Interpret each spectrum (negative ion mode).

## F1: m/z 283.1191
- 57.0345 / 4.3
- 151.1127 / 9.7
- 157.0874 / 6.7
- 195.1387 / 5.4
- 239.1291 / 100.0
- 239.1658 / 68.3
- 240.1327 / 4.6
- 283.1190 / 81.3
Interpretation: C14H19O6-; most likely C14H20O6 as [M-H]-. No structure assigned. This scan alone may not settle the call. Estimated probability 0.91. RT 533 s. Energy setting: 30.
Assigned peaks: 283.1190 precursor | 239.1291 C13H19O4- | 195.1387 C12H19O2- | 157.0874 C8H13O3- | 151.1127 C10H15O- | 57.0345 C3H5O-

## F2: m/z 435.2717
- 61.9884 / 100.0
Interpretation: Ranked ion formulas (unconfirmed): C20H39N2O8- 0.62. RT 582 s. Energy setting: 30.

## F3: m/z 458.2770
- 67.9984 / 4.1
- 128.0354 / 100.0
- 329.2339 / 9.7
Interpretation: C23H40NO8-; most likely C23H41NO8 as [M-H]-. No structure assigned. Class: Carboxylic acids and derivatives. This scan alone may not settle the call. Estimated probability 0.79. RT 585 s. Energy setting: 30.
Assigned peaks: 329.2339 C18H33O5- | 128.0354 C5H6NO3-

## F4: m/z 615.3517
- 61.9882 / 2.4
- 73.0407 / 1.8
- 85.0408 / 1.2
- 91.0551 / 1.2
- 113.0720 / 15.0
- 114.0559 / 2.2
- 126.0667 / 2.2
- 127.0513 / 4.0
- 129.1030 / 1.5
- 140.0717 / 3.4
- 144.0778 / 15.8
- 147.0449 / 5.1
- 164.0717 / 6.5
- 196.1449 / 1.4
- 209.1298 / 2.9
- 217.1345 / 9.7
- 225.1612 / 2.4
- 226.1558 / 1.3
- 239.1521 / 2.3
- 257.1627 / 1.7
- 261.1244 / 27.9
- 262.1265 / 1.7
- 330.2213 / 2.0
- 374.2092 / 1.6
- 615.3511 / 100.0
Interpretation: Unknown. RT 554 s. Energy setting: 30.

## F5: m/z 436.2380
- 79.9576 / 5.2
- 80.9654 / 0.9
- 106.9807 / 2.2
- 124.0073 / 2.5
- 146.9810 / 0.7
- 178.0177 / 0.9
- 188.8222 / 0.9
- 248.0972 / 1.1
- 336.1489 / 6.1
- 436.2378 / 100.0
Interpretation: Ion formula probably C20H38NO7S-. Estimated probability 0.53. RT 530 s. Energy setting: 30.
Assigned peaks: 436.2378 precursor | 336.1489 C14H26NO6S- | 248.0972 C10H18NO4S- | 178.0177 C5H8NO4S- | 146.9810 C3HNO6-• | 124.0073 C2H6NO3S- | 106.9807 C2H3O3S- | 80.9654 HO3S-

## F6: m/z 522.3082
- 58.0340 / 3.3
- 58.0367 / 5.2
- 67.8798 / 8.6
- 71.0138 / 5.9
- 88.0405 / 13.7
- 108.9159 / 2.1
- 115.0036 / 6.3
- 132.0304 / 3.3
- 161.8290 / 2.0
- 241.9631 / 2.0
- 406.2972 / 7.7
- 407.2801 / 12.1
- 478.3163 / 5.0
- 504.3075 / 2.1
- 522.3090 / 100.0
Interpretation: Likely Asp-CA, CC(CCC(=O)NC(CC(=O)O)C(=O)O)C1CCC2C3C(O)CC4CC(O)CCC4(C)C3CC(O)C12C or a close isomer (C28H45NO8, [M-H]-). Class: Steroids and steroid derivatives. Estimated probability 0.82. RT 573 s. Energy setting: 30.
Assigned peaks: 522.3090 precursor | 478.3163 C27H44NO6- | 407.2801 C24H39O5- | 406.2972 C24H40NO4- | 132.0304 C4H6NO4- | 115.0036 C4H3O4- | 88.0405 C3H6NO2- | 71.0138 C3H3O2-

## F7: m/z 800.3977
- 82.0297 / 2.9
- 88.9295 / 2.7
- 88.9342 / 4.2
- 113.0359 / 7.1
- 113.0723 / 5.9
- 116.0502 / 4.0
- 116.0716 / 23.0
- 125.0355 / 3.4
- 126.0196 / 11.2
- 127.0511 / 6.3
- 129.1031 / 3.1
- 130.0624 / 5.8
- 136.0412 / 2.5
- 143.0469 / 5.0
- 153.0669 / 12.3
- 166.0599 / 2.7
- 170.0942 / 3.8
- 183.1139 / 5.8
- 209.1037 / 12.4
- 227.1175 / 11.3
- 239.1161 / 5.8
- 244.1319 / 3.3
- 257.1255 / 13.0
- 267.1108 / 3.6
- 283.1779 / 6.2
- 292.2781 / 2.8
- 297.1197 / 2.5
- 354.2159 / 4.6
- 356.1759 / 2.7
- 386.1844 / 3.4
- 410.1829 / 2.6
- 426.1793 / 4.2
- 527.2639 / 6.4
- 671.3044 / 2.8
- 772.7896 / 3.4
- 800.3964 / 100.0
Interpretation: No confident match or formula. RT 553 s. Energy setting: 30.

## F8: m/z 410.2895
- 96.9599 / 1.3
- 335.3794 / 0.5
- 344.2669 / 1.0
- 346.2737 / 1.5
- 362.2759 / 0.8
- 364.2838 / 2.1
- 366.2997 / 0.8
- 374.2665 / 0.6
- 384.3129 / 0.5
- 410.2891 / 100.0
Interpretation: Precursor loses 2 H2O to 374.2665, CO2 to 366.2997, CH2O2 to 364.2838, CH2O2 + H2O to 346.2737. RT 608 s. Energy setting: 30.

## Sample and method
Mass spectrometer: Thermo Scientific Q Exactive Plus
